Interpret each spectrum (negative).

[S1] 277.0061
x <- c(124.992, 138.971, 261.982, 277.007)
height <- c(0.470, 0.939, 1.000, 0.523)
Best ion formula, uncertain: C6H13O8S2-. RT 25 s.
Candidates for C6H14O8S2 [M-H]-, with the chance of each: 2-ethoxysulfonyloxyethyl ethyl sulfate, CCOS(=O)(=O)OCCOS(=O)(=O)OCC, p=0.12; O=S(=O)(CCO)OCCOS(=O)(=O)CCO (in silico), p=0.03; none of these, p=0.85
Annotated peaks: 277.007: C6H13O8S2- precursor; 138.971: C2H3O5S- (loss of C4H10O3S); 124.992: C2H5O4S- (loss of C4H8O4S)

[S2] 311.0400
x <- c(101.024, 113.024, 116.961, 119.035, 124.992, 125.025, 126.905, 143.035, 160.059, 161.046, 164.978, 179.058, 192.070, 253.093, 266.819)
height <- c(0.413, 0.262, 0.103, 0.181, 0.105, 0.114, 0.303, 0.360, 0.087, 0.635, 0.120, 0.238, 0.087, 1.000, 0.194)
Unassigned. The spectrum may be mixed. RT 32 s.

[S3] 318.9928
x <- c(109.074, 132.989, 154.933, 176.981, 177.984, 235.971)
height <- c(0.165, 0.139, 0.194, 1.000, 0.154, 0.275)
Likely inorganic or metal-containing ion. RT 34 s.

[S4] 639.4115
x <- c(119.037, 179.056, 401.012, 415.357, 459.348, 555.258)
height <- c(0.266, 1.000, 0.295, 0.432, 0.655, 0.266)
Best ion formula, uncertain: C35H59O10-. RT 431 s.
Annotated peaks: 459.348: C29H47O4- (loss of C6H12O6); 179.056: C6H11O6-

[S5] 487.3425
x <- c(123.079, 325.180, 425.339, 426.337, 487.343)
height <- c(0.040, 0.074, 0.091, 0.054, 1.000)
Ion formula C30H47O5-; adduct and structure open. This scan alone may not settle the call. RT 439 s.

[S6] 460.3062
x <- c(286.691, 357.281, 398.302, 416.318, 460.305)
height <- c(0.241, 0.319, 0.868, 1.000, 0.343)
Best ion formula, uncertain: C27H42NO5-. RT 441 s.
Annotated peaks: 460.305: C27H42NO5- precursor; 416.318: C26H42NO3- (loss of CO2); 357.281: C24H37O2- (loss of C3H5NO3)

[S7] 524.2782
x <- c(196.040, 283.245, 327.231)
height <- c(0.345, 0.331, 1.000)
Ion formula C27H43NO7P-; adduct and structure open. RT 443 s.
Annotated peaks: 327.231: C15H36O5P- (loss of C12H7NO2)

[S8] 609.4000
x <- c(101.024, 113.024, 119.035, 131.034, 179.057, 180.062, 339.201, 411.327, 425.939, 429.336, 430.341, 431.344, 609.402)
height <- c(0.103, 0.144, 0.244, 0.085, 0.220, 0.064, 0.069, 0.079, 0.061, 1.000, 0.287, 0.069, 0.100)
Best ion formula, uncertain: C34H57O9-. RT 447 s.
Annotated peaks: 609.402: C34H57O9- precursor; 429.336: C28H45O3- (loss of C6H12O6); 411.327: C28H43O2- (loss of C6H14O7); 179.057: C6H11O6-; 119.035: C4H7O4-; 113.024: C5H5O3-; 101.024: C4H5O3-

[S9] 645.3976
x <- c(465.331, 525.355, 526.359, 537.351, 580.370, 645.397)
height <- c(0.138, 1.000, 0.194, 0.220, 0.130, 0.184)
Ranked ion formulas (unconfirmed): C32H57N2O11- 0.34. RT 463 s.

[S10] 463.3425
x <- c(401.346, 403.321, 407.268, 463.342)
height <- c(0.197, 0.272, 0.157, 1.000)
Ion formula C28H47O5-; adduct and structure open. This scan alone may not settle the call. RT 474 s.

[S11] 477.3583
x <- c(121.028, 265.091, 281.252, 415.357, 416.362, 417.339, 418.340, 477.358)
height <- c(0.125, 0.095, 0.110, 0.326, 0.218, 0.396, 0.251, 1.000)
Ion formula C29H49O5-; adduct and structure open. This scan alone may not settle the call. RT 477 s.

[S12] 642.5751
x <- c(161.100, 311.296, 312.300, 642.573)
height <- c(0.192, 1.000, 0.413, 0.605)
Ion formula C39H77O6-; adduct and structure open. The selected precursor is its M+1 isotope peak. RT 617 s.

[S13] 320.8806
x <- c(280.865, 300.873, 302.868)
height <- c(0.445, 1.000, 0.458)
Likely inorganic or metal-containing ion. RT 696 s.

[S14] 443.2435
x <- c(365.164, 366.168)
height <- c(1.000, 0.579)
Best ion formula, uncertain: C20H40ClO8-. This ion alone may not settle the call. Much of the strong signal is not assigned to this ion. RT 863 s.

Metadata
Organism or sample type: Asparagopsis taxiformis
Mass spectrometer: Bruker timsTOF
Preparation in this study: Freeze-dried biomass extracted with DCM:MeOH 2:1, fractionated by VLC (B', D', F', H', I'); Kinetex C18 reversed phase, water/acetonitrile with formic acid gradient, timsTOF Pro 2, negative ESI, DDA.
Sampling year: 2021
Time: Summer
Material: gametophyte thalli
Sample metadata: fractiontype: I'
Project: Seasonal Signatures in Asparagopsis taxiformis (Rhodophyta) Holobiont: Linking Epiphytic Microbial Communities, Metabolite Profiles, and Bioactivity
